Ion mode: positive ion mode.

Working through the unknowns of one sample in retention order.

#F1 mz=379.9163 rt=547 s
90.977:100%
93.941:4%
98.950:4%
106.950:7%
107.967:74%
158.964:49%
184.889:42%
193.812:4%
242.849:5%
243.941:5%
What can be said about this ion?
Reads as inorganic or metal-containing ion.

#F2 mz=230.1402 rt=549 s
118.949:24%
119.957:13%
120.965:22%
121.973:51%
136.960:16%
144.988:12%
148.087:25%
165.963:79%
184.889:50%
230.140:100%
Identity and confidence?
Tentative composition C12H16N5+. This spectrum alone may not be enough to confirm it. Some main peaks are unassigned, so the spectrum may be mixed.

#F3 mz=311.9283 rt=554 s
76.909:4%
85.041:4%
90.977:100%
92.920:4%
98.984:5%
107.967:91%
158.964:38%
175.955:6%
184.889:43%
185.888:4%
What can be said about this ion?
Reads as inorganic or metal-containing ion.

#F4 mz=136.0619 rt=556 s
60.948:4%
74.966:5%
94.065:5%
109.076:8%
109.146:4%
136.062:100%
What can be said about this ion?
Tentative composition C5H6N5+.

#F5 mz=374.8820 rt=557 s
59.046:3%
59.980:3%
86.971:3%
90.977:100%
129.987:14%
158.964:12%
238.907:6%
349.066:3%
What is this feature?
Reads as inorganic or metal-containing ion.

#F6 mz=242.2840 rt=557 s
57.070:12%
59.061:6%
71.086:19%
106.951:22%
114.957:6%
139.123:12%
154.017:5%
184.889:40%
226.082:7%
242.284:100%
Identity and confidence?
The ion is C16H36N+. This scan alone may not settle the call.

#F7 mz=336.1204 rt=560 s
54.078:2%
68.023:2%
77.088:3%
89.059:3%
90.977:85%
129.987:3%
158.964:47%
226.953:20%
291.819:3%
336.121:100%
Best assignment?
The ion is C18H19NNaO4+. Another ion of the same compound would help confirm this. Some main peaks are unassigned, so the spectrum may be mixed.

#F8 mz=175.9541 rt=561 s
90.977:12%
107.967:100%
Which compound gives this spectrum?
Probably not a sample metabolite as such: salt cluster ion, CHNO5Na3+.

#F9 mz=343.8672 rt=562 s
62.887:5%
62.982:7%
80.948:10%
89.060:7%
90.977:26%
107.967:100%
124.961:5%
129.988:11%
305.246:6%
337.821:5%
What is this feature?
Reads as inorganic or metal-containing ion.

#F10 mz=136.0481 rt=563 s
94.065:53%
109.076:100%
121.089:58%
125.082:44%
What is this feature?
The ion is C4H7N3NaO+. Another ion of the same compound would help confirm this.

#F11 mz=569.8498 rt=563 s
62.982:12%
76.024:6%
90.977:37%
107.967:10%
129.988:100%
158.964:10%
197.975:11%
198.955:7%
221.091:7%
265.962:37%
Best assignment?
Reads as inorganic or metal-containing ion.

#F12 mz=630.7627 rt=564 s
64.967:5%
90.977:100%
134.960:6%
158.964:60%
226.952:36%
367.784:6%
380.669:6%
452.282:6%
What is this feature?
Reads as inorganic or metal-containing ion.

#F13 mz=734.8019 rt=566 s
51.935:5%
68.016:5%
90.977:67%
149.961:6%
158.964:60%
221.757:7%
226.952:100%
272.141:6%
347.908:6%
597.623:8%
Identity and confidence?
Probably not a sample metabolite as such: salt cluster ion, C8H4O10Cl2F12Na6K+.

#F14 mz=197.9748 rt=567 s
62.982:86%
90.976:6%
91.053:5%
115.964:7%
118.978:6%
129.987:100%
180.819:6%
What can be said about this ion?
Reads as inorganic or metal-containing ion. This scan alone may not settle the call.
